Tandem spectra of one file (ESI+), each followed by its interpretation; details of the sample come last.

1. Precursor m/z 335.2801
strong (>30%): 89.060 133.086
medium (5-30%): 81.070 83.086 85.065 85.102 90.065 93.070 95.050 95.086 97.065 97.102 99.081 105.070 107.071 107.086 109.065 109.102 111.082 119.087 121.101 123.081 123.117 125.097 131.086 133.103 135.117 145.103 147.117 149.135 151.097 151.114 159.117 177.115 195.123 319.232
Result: Likely formula C18H38O5 ([M+H]+, ion C18H39O5+). Likely class: Organooxygen compounds. A better scan would help confirm this. Eluted at 5.3 min.
Fragment ions: 195.123 C8H19O5+ | 159.117 C12H15+ | 151.097 C6H15O4+ | 147.117 C11H15+ | 135.117 C10H15+ | 131.086 C10H11+ | 123.117 C9H15+ | 109.102 C8H13+ | 109.065 C7H9O+ | 107.086 C8H11+ | 107.071 C4H11O3+ | 105.070 C8H9+ | 99.081 C6H11O+ | 97.102 C7H13+ | 97.065 C6H9O+ | 95.086 C7H11+ | 95.050 C6H7O+ | 93.070 C7H9+ | 85.102 C6H13+ | 85.065 C5H9O+ | 83.086 C6H11+ | 81.070 C6H9+
Ranked candidates for C18H38O5 [M+H]+: 2-[2-[2-(2-decoxyethoxy)ethoxy]ethoxy]ethanol, CCCCCCCCCCOCCOCCOCCOCCO, p=44% | 2-[2-[2-[2-(3-methylnonoxy)ethoxy]ethoxy]ethoxy]ethanol, CCCCCCC(C)CCOCCOCCOCCOCCO, p=5% | 2-[2-[2-[2-(2-methylnonoxy)ethoxy]ethoxy]ethoxy]ethanol, CCCCCCCC(C)COCCOCCOCCOCCO, p=3% | none of these, p=48%

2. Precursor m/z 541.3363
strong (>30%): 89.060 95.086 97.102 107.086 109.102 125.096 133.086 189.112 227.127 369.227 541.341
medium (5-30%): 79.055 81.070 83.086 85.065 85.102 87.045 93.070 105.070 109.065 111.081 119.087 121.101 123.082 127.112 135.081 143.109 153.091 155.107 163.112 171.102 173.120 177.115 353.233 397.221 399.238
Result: Ion formula probably C29H49O9+. Eluted at 5.4 min.
Fragment ions: 541.341 C29H49O9+ (precursor) | 399.238 C21H35O7+ | 369.227 C20H33O6+ | 353.233 C20H33O5+ | 227.127 C12H19O4+ | 189.112 C9H17O4+ | 171.102 C9H15O3+ | 163.112 C11H15O+ | 155.107 C9H15O2+ | 153.091 C9H13O2+ | 133.086 C6H13O3+ | 127.112 C8H15O+ | 111.081 C7H11O+ | 109.102 C8H13+ | 109.065 C7H9O+ | 107.086 C8H11+ | 105.070 C8H9+ | 97.102 C7H13+ | 95.086 C7H11+ | 93.070 C7H9+ | 89.060 C4H9O2+ | 87.045 C4H7O2+ | 85.102 C6H13+ | 85.065 C5H9O+ | 83.086 C6H11+ | 81.070 C6H9+ | 79.055 C6H7+

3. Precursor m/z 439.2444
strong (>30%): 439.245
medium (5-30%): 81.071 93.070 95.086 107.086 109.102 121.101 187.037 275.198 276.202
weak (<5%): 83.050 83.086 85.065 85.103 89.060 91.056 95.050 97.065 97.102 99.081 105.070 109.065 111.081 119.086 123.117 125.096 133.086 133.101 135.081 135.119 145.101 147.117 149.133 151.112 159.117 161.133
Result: Ion formula probably C18H41NaO8P+. This ion alone may not settle the call. Eluted at 5.3 min.
Fragment ions: 439.245 C18H41NaO8P+ (precursor) | 161.133 C12H17+ | 159.117 C12H15+ | 151.112 C10H15O+ | 149.133 C11H17+ | 147.117 C11H15+ | 145.101 C11H13+ | 133.101 C10H13+ | 133.086 C6H13O3+ | 123.117 C9H15+ | 119.086 C9H11+ | 111.081 C7H11O+ | 109.102 C8H13+ | 109.065 C7H9O+ | 107.086 C8H11+ | 105.070 C8H9+ | 99.081 C6H11O+ | 97.102 C7H13+ | 97.065 C6H9O+ | 95.086 C7H11+ | 95.050 C6H7O+ | 93.070 C7H9+ | 89.060 C4H9O2+ | 85.065 C5H9O+ | 83.086 C6H11+ | 83.050 C5H7O+ | 81.071 C6H9+

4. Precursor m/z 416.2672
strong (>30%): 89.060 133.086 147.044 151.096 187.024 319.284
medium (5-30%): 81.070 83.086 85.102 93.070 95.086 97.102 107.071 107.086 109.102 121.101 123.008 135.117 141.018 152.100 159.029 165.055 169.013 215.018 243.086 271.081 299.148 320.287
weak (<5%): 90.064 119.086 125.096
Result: Tentatively 2-[2-(2-dodecoxyethoxy)ethoxy]ethyl hydrogen sulfate, CCCCCCCCCCCCOCCOCCOCCOS(=O)(=O)O or a related isomer (C18H38O7S, [M+NH4]+). Eluted at 5.4 min.
Fragment ions: 319.284 C18H39O4+ (loss of H3NO3S) | 165.055 C9H9O3+ | 159.029 C6H7O5+ | 151.096 C6H15O4+ | 147.044 C9H7O2+ | 141.018 C6H5O4+ | 135.117 C10H15+ | 133.086 C6H13O3+ | 119.086 C9H11+ | 109.102 C8H13+ | 107.086 C8H11+ | 107.071 C4H11O3+ | 97.102 C7H13+ | 95.086 C7H11+ | 93.070 C7H9+ | 89.060 C4H9O2+ | 85.102 C6H13+ | 83.086 C6H11+ | 81.070 C6H9+
Ranked candidates for C18H38O7S [M+NH4]+: 2-[2-(2-dodecoxyethoxy)ethoxy]ethyl hydrogen sulfate, CCCCCCCCCCCCOCCOCCOCCOS(=O)(=O)O, p=60% | none of these, p=40%

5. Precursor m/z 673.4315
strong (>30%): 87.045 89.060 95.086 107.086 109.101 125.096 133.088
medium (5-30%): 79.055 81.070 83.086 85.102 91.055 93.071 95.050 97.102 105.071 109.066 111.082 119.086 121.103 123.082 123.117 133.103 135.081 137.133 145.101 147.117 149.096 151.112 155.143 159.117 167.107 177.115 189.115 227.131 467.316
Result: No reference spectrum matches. No formula scored well. By mass alone: 167.107 C10H15O2+, 159.117 C12H15+, 155.143 C10H19O+, 151.112 C10H15O+, 149.096 C10H13O+, 147.117 C11H15+, 145.101 C11H13+, 137.133 C10H17+, 123.117 C9H15+, 119.086 C9H11+, 109.101 C8H13+, 107.086 C8H11+, 97.102 C7H13+, 95.086 C7H11+, 95.050 C6H7O+, 91.055 C7H7+, 89.060 C4H9O2+, 87.045 C4H7O2+, 85.102 C6H13+, 83.086 C6H11+, 81.070 C6H9+, 79.055 C6H7+. Eluted at 5.4 min.

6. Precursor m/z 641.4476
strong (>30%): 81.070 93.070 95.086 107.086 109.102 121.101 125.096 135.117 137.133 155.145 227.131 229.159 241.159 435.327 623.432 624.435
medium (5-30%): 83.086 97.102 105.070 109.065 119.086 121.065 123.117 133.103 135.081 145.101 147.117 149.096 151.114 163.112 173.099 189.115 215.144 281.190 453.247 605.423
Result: Tentatively CCCCCCCCCCCC(=O)OCCOCCOCCOCCOCCOCCOCCOCCOCCOCCO or a related isomer (C32H64O12, [M+H]+). A better scan would help confirm this. Eluted at 5.2 min.
Fragment ions: 281.190 C20H25O+ | 241.159 C17H21O+ | 229.159 C16H21O+ | 215.144 C15H19O+ | 163.112 C11H15O+ | 149.096 C10H13O+ | 147.117 C11H15+ | 145.101 C11H13+ | 137.133 C10H17+ | 135.117 C10H15+ | 123.117 C9H15+ | 121.065 C8H9O+ | 119.086 C9H11+ | 109.102 C8H13+ | 109.065 C7H9O+ | 107.086 C8H11+ | 105.070 C8H9+ | 97.102 C7H13+ | 95.086 C7H11+ | 93.070 C7H9+ | 83.086 C6H11+ | 81.070 C6H9+
Ranked candidates for C32H64O12 [M+H]+: CCCCCCCCCCCC(=O)OCCOCCOCCOCCOCCOCCOCCOCCOCCOCCO, p=53% | none of these, p=47%

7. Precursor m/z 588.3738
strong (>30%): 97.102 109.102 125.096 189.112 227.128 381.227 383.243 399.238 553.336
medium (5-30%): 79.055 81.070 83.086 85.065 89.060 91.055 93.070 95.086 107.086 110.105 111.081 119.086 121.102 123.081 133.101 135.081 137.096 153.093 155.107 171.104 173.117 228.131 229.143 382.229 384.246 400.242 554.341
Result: Ion formula probably C30H54NO10+. Eluted at 5.3 min.
Fragment ions: 553.336 C30H49O9+ (loss of H2O + NH3) | 399.238 C21H35O7+ | 383.243 C21H35O6+ | 381.227 C21H33O6+ | 229.143 C12H21O4+ | 227.128 C12H19O4+ | 189.112 C9H17O4+ | 173.117 C9H17O3+ | 171.104 C12H13N+• | 155.107 C9H15O2+ | 137.096 C9H13O+ | 133.101 C10H13+ | 119.086 C9H11+ | 111.081 C7H11O+ | 109.102 C8H13+ | 107.086 C8H11+ | 97.102 C7H13+ | 95.086 C7H11+ | 93.070 C7H9+ | 91.055 C7H7+ | 89.060 C4H9O2+ | 85.065 C5H9O+ | 83.086 C6H11+ | 81.070 C6H9+ | 79.055 C6H7+

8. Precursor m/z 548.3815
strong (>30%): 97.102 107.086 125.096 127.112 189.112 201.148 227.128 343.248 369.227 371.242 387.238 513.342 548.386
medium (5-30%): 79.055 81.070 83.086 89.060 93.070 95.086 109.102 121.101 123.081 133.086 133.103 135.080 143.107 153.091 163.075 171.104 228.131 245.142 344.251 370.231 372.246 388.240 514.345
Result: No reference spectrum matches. No formula scored well. By mass alone: 143.107 C8H15O2+, 133.086 C6H13O3+, 127.112 C8H15O+, 109.102 C8H13+, 107.086 C8H11+, 97.102 C7H13+, 95.086 C7H11+, 93.070 C7H9+, 89.060 C4H9O2+, 83.086 C6H11+, 81.070 C6H9+, 79.055 C6H7+. Eluted at 5.4 min.

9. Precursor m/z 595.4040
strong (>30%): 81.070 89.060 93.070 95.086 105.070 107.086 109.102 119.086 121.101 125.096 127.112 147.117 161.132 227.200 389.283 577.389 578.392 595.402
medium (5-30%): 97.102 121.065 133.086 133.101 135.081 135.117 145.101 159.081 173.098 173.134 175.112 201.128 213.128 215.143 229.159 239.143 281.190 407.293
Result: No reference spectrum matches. No formula scored well. By mass alone: 161.132 C12H17+, 147.117 C11H15+, 145.101 C11H13+, 135.117 C10H15+, 133.101 C10H13+, 133.086 C6H13O3+, 127.112 C8H15O+, 121.065 C8H9O+, 119.086 C9H11+, 109.102 C8H13+, 107.086 C8H11+, 105.070 C8H9+, 97.102 C7H13+, 95.086 C7H11+, 93.070 C7H9+, 89.060 C4H9O2+, 81.070 C6H9+. Eluted at 5.4 min.

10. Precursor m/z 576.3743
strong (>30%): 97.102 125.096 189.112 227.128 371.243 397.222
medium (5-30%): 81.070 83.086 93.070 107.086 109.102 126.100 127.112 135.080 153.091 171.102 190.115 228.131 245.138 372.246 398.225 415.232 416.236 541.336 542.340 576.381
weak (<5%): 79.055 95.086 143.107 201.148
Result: Ion formula probably C29H54NO10+. Eluted at 5.4 min.
Fragment ions: 576.381 C29H54NO10+ (precursor) | 541.336 C29H49O9+ (loss of H2O + NH3) | 415.232 C21H35O8+ | 371.243 C20H35O6+ | 245.138 C12H21O5+ | 227.128 C12H19O4+ | 201.148 C11H21O3+ | 189.112 C9H17O4+ | 171.102 C9H15O3+ | 153.091 C9H13O2+ | 143.107 C8H15O2+ | 127.112 C8H15O+ | 109.102 C8H13+ | 107.086 C8H11+ | 97.102 C7H13+ | 95.086 C7H11+ | 93.070 C7H9+ | 83.086 C6H11+ | 81.070 C6H9+ | 79.055 C6H7+

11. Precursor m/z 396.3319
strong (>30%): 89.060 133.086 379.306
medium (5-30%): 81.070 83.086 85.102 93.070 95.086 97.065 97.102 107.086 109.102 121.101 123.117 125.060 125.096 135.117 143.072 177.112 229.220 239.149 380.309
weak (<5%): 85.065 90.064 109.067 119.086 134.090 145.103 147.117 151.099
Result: Tentatively 2-[2-[2-[2-(2-decoxyethoxy)ethoxy]ethoxy]ethoxy]ethanol, CCCCCCCCCCOCCOCCOCCOCCOCCO or a related isomer (C20H42O6, [M+NH4]+). A better scan would help confirm this. Eluted at 5.3 min.
Fragment ions: 379.306 C20H43O6+ (loss of NH3) | 239.149 C10H23O6+ | 177.112 C8H17O4+ | 147.117 C11H15+ | 135.117 C10H15+ | 133.086 C6H13O3+ | 125.060 C7H9O2+ | 123.117 C9H15+ | 119.086 C9H11+ | 109.102 C8H13+ | 107.086 C8H11+ | 97.102 C7H13+ | 97.065 C6H9O+ | 95.086 C7H11+ | 93.070 C7H9+ | 89.060 C4H9O2+ | 85.102 C6H13+ | 85.065 C5H9O+ | 83.086 C6H11+ | 81.070 C6H9+
Ranked candidates for C20H42O6 [M+NH4]+: 2-[2-[2-[2-(2-decoxyethoxy)ethoxy]ethoxy]ethoxy]ethanol, CCCCCCCCCCOCCOCCOCCOCCOCCO, p=52% | CCCCC(C)CCCCOCCOCCOCCOCCOCCO, p=6% | CCCCCC(CCC)COCCOCCOCCOCCOCCO, p=4% | none of these, p=38%

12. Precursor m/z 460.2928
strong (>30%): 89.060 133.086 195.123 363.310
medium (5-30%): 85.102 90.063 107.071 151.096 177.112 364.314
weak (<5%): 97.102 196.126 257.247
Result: Likely formula C20H42O8S ([M+NH4]+, ion C20H46NO8S+). A better scan would help confirm this. Eluted at 5.4 min.
Fragment ions: 363.310 C20H43O5+ (loss of H3NO3S) | 257.247 C16H33O2+ | 195.123 C8H19O5+ | 177.112 C8H17O4+ | 151.096 C6H15O4+ | 133.086 C6H13O3+ | 107.071 C4H11O3+ | 97.102 C7H13+ | 89.060 C4H9O2+ | 85.102 C6H13+
Ranked candidates for C20H42O8S [M+NH4]+: CCCCCCCCCCCCOCCOCCOCCOCCOS(=O)(=O)O, p=39% | none of these, p=61%

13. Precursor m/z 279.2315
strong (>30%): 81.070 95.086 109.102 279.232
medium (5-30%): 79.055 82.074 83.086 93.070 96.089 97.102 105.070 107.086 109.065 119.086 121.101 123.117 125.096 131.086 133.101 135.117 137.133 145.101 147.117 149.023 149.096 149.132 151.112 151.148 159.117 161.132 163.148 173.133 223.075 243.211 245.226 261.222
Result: Likely the lipid FA 18:3 (C18H30O2, [M+H]+). Eluted at 5.3 min.
Fragment ions: 279.232 C18H31O2+ (precursor) | 261.222 C18H29O+ (loss of H2O) | 243.211 C18H27+ (loss of 2 H2O) | 163.148 C12H19+ | 161.132 C12H17+ | 151.148 C11H19+ | 151.112 C10H15O+ | 149.132 C11H17+ | 149.096 C10H13O+ | 147.117 C11H15+ | 145.101 C11H13+ | 137.133 C10H17+ | 135.117 C10H15+ | 133.101 C10H13+ | 131.086 C10H11+ | 123.117 C9H15+ | 119.086 C9H11+ | 109.102 C8H13+ | 109.065 C7H9O+ | 107.086 C8H11+ | 105.070 C8H9+ | 97.102 C7H13+ | 95.086 C7H11+ | 93.070 C7H9+ | 83.086 C6H11+ | 81.070 C6H9+ | 79.055 C6H7+

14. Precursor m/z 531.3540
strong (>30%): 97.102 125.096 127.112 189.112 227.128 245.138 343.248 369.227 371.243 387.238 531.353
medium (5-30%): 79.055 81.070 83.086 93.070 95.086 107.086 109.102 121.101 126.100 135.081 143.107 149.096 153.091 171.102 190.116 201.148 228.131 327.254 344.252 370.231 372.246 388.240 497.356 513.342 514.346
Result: Ion formula probably C28H51O9+. Eluted at 5.4 min.
Fragment ions: 531.353 C28H51O9+ (precursor) | 513.342 C28H49O8+ (loss of H2O) | 387.238 C20H35O7+ | 371.243 C20H35O6+ | 369.227 C20H33O6+ | 343.248 C19H35O5+ | 327.254 C19H35O4+ | 245.138 C12H21O5+ | 227.128 C12H19O4+ | 201.148 C11H21O3+ | 189.112 C9H17O4+ | 171.102 C9H15O3+ | 153.091 C9H13O2+ | 149.096 C10H13O+ | 143.107 C8H15O2+ | 127.112 C8H15O+ | 109.102 C8H13+ | 107.086 C8H11+ | 97.102 C7H13+ | 95.086 C7H11+ | 93.070 C7H9+ | 83.086 C6H11+ | 81.070 C6H9+ | 79.055 C6H7+

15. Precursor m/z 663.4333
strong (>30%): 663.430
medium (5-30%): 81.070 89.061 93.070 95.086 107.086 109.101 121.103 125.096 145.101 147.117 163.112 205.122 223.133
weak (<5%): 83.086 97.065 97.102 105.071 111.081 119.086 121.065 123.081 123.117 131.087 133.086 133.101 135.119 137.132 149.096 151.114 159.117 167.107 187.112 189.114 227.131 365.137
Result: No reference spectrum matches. Formula candidates: C34H63O12+, score 0.15. By mass alone: 163.112 C11H15O+, 159.117 C12H15+, 149.096 C10H13O+, 147.117 C11H15+, 145.101 C11H13+, 137.132 C10H17+, 133.101 C10H13+, 133.086 C6H13O3+, 123.117 C9H15+, 121.065 C8H9O+, 119.086 C9H11+, 111.081 C7H11O+, 109.101 C8H13+, 107.086 C8H11+, 97.102 C7H13+, 97.065 C6H9O+, 95.086 C7H11+, 93.070 C7H9+, 83.086 C6H11+, 81.070 C6H9+. Eluted at 5.4 min.

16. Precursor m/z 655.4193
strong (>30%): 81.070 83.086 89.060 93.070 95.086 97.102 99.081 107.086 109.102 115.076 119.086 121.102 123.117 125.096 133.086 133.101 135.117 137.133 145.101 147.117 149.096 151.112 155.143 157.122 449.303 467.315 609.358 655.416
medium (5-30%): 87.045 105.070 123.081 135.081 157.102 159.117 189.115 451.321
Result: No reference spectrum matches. Formula candidates: C39H59O8+, score 0.57; C32H64O11P+, score 0.12. If right, neutral C39H58O8, [M+H]+. Under C39H59O8+: peaks explained: 467.315 C30H43O4+, 451.321 C30H43O3+, 159.117 C12H15+, 157.122 C9H17O2+, 157.102 C12H13+, 155.143 C10H19O+, 151.112 C10H15O+, 149.096 C10H13O+, 147.117 C11H15+, 145.101 C11H13+, 137.133 C10H17+, 135.117 C10H15+, 133.101 C10H13+, 123.117 C9H15+, 119.086 C9H11+, 115.076 C6H11O2+, 109.102 C8H13+, 107.086 C8H11+, 105.070 C8H9+, 99.081 C6H11O+, 97.102 C7H13+, 95.086 C7H11+, 93.070 C7H9+, 87.045 C4H7O2+, 83.086 C6H11+, 81.070 C6H9+. Eluted at 5.4 min.

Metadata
Listed for the study as a whole: Homo sapiens, environmental samples
Instrument: Orbitrap (Q-Exactive)
Study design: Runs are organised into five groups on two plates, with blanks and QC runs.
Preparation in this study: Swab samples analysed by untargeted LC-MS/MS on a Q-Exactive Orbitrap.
Material: swab
